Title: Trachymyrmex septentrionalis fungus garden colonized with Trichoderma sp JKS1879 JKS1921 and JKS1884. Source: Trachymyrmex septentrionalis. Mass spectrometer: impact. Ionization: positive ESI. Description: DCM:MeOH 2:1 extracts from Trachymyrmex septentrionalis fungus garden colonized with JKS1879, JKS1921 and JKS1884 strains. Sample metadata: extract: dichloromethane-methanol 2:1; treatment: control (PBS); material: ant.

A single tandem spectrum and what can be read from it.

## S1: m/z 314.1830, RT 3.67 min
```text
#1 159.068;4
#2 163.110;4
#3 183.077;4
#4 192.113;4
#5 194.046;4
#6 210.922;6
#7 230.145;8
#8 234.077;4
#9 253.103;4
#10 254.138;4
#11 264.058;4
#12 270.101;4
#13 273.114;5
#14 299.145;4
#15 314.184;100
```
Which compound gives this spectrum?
The ion is C16H25N3NaO2+. Another ion of the same compound would help confirm this.
